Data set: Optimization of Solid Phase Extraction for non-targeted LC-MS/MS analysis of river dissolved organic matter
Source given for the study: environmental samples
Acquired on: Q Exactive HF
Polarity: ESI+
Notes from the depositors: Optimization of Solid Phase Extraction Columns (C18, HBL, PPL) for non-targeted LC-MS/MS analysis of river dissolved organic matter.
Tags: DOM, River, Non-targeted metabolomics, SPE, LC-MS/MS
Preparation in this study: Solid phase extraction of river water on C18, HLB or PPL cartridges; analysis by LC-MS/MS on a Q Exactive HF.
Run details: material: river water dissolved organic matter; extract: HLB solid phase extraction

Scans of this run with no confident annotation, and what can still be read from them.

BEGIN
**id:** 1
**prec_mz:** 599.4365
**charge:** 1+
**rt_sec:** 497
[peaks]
57.0342 5 = C3H5O+
59.0498 100 = C3H7O+
117.0910 14 = C6H13O2+
147.1525 4
216.9488 4
350.9949 5
513.0027 5
END
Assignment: [M+H]+ of C30H62O11; probably PPG (10), CC(O)COC(C)COC(C)COC(C)COC(C)COC(C)COC(C)COC(C)COC(C)COC(C)CO or a near isomer. Likely class: Organooxygen compounds.
Candidates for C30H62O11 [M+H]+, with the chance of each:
  PPG (10), CC(O)COC(C)COC(C)COC(C)COC(C)COC(C)COC(C)COC(C)COC(C)COC(C)CO (0.45)
  CC(O)COC(C)COC(C)COC(C)COC(C)COCC(C)OCC(C)OCC(C)OCC(C)OCC(C)O (0.11)
  other (0.44)

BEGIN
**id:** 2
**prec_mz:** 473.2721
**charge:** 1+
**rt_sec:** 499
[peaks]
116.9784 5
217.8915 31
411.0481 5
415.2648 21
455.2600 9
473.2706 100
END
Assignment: Best ion formula, uncertain: C22H42NaO9+. Another ion of the same compound would help confirm this.

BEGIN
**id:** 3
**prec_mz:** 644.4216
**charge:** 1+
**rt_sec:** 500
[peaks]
57.0342 4 = C3H5O+
59.0498 100 = C3H7O+
74.0971 3
87.0445 8 = C4H7O2+
87.8869 3
89.0599 8 = C4H9O2+
101.0600 7 = C5H9O2+
103.0756 16 = C5H11O2+
117.0911 10 = C6H13O2+
121.9767 3
131.0703 70 = C6H11O3+
182.2254 4
217.1892 24
303.3304 6
END
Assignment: Ion C30H62NO13+, likely [M+NH4]+ of C30H58O13; structure open.

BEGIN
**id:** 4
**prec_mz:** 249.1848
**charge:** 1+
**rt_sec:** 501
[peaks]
55.0185 9 = C3H3O+ (C13H22O lost)
59.0498 24 = C3H7O+ (C13H18O lost)
69.0704 11 = C5H9+ (C11H16O2 lost)
81.0702 5 = C6H9+ (C10H16O2 lost)
107.0858 5 = C8H11+ (C8H14O2 lost)
119.0857 11 = C9H11+ (C7H14O2 lost)
131.0858 6 = C10H11+ (C6H14O2 lost)
133.1013 16 = C10H13+ (C6H12O2 lost)
147.1171 14 = C11H15+ (C5H10O2 lost)
159.0204 6
161.0960 59 = C11H13O+ (C5H12O lost)
173.1318 9 = C13H17+ (C3H8O2 lost)
175.1117 11 = C12H15O+ (C4H10O lost)
189.1269 11 = C13H17O+ (C3H8O lost)
189.1638 17 = C14H21+ (C2H4O2 lost)
191.1429 12 = C13H19O+ (C3H6O lost)
203.1426 5 = C14H19O+ (C2H6O lost)
205.1588 6 = C14H21O+ (C2H4O lost)
213.0314 7
213.1628 8
231.1743 100 = C16H23O+ (H2O lost)
249.1847 38 = C16H25O2+ (precursor)
END
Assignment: Ion C16H25O2+, likely [M+H]+ of C16H24O2; structure open.

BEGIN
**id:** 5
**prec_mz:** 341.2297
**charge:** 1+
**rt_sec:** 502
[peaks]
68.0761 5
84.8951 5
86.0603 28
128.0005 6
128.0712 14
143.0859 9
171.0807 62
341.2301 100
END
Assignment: Small ions: 143.0859 C11H11+, 128.0712 C6H10NO2+, 86.0603 C4H8NO+. Formula: undetermined. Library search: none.

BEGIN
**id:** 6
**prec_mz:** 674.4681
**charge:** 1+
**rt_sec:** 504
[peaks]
55.0547 4
57.0341 5 = C3H5O+
59.0498 100 = C3H7O+
65.9514 3
73.0651 7 = C4H9O+
99.0804 3
103.0753 6 = C5H11O2+
110.1233 3
115.0747 3
117.0550 21 = C5H9O3+
117.0909 11 = C6H13O2+
131.0703 25 = C6H11O3+
161.9089 3
175.0954 3
408.1060 3
END
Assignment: Best ion formula, uncertain: C32H68NO13+.
Candidates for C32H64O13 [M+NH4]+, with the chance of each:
  CC(O)COC(C)COC(C)COC(C)COC(C)COC(C)COC(C)COC(C)COC(C)COC(C)COCC(=O)O (in silico) (0.13)
  other (0.87)

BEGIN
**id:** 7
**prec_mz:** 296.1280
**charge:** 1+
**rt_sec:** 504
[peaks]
112.8427 3
123.8878 3
203.0930 7
239.0939 7 = C15H13NO2+•
266.0813 4 = C16H12NO3+ (C2H6 lost)
267.0891 40 = C16H13NO3+•
268.0963 17 = C16H14NO3+ (C2H4 lost)
296.1281 100 = C18H18NO3+ (precursor)
END
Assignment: Ion C18H18NO3+, likely [M+H]+ of C18H17NO3; structure open.

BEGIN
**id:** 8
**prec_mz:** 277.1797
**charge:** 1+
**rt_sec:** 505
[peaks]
57.0705 24 = C4H9+
80.8848 5
89.0600 20
95.0860 9 = C7H11+ (C10H14O3 lost)
123.0802 5 = C8H11O+ (C9H14O2 lost)
179.1065 16 = C11H15O2+ (C6H10O lost)
231.1377 10 = C15H19O2+ (C2H6O lost)
235.1692 100 = C15H23O2+ (C2H2O lost)
249.1864 9
277.1796 61 = C17H25O3+ (precursor)
END
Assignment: Ion C17H25O3+, likely [M+H]+ of C17H24O3; structure open.
Candidates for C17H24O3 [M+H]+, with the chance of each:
  (2,6-ditert-butyl-4-formylphenyl) acetate, CC(=O)Oc1c(C(C)(C)C)cc(C=O)cc1C(C)(C)C (0.21)
  (2,4-ditert-butyl-6-formylphenyl) acetate, CC(=O)Oc1c(C=O)cc(C(C)(C)C)cc1C(C)(C)C (0.05)
  (3,6-ditert-butyl-2-formylphenyl) acetate, CC(=O)Oc1c(C(C)(C)C)ccc(C(C)(C)C)c1C=O (0.03)
  CC(=O)OC=C1C=C(C(C)(C)C)C(=O)C(C(C)(C)C)=C1 (0.03)
  other (0.68)

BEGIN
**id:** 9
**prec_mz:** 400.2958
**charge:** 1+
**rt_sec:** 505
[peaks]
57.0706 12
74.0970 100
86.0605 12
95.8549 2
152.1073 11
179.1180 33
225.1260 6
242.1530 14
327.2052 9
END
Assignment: Small ions: 152.1073 C9H14NO+, 86.0605 C4H8NO+. Formula: undetermined. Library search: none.

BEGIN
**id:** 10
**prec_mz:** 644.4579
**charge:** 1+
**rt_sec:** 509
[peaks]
57.0342 3
59.0498 58 = C3H7O+
69.0706 2
87.0445 100 = C4H7O2+
89.0603 6 = C4H9O2+
103.0757 6 = C5H11O2+
117.0915 10 = C6H13O2+
127.0753 5 = C7H11O2+
131.0704 25 = C6H11O3+
145.0864 4 = C7H13O3+
219.8007 5
END
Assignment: Best ion formula, uncertain: C31H66NO12+.

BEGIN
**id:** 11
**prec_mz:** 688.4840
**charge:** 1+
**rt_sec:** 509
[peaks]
57.0342 4 = C3H5O+
59.0498 40 = C3H7O+
73.0290 41 = C3H5O2+
74.0969 3
87.0446 100 = C4H7O2+
89.0598 4 = C4H9O2+
99.0814 2
106.9576 2
113.0597 7 = C6H9O2+
117.0547 12 = C5H9O3+
117.0913 7 = C6H13O2+
127.0757 3
131.0704 27 = C6H11O3+
145.0858 5 = C7H13O3+
216.0420 2
249.9442 2
686.6028 3
END
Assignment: Ion C33H70NO13+, likely [M+NH4]+ of C33H66O13; structure open.
Candidates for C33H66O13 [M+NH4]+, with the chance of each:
  CC(O)COC(C)COC(C)COC(C)COC(C)COC(C)COC(C)COC(C)COC(C)COC(C)COCCC(=O)O (0.16)
  CCCCCCCCOCCOCCOCCOCCOCCOCCOCCOCCOCCOCCOCCC(=O)OCC (0.13)
  CCCCCCOCCOCCOCCOCCOCCOCCOCCOCCOCCOCCOCCC(=O)OC(C)(C)C (0.07)
  CCCCCCCCCCOCCOCCOCCOCCOCCOCCOCCOCCOCCOCCOCCC(=O)O (0.05)
  other (0.59)

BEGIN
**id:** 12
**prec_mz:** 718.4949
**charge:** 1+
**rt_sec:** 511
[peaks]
59.0499 100 = C3H7O+
73.0724 5
103.0395 16 = C4H7O3+
117.0549 42 = C5H9O3+
117.0912 13 = C6H13O2+
507.3242 5
END
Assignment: Best ion formula, uncertain: C34H72NO14+.

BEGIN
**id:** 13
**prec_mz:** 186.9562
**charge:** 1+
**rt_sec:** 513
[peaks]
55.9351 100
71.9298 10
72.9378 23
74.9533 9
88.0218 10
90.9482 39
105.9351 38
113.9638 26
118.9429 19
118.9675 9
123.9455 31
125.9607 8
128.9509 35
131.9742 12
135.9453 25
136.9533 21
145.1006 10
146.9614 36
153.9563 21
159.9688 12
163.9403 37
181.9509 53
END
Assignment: Reads as inorganic or metal-containing ion.

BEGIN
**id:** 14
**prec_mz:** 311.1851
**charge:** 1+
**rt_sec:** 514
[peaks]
57.0705 17 = C4H9+
111.0439 7 = C6H7O2+
125.0597 2
149.0959 2
153.0548 14 = C8H9O3+ (C9H18O2 lost)
181.0495 5 = C9H9O4+ (C8H18O lost)
181.1217 4 = C11H17O2+ (C6H10O3 lost)
191.1068 9 = C12H15O2+ (C5H12O3 lost)
209.0937 3
209.1171 100 = C12H17O3+ (C5H10O2 lost)
237.1119 53 = C13H17O4+ (C4H10O lost)
255.1230 5 = C13H19O5+ (C4H8 lost)
303.3185 3
303.3500 2
END
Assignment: Ion C17H27O5+, likely [M+H]+ of C17H26O5; structure open.

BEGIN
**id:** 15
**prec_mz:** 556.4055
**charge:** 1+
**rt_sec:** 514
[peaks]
57.0704 11 = C4H9+
59.0498 9 = C3H7O+
69.0704 24 = C5H9+
71.0819 5
74.0970 100
89.0600 8 = C4H9O2+
108.9877 4
115.0755 18 = C6H11O2+
143.1048 4
185.8098 5
213.7664 4
303.3436 7
END
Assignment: Best ion formula, uncertain: C27H58NO10+. The call may need more than this one scan.
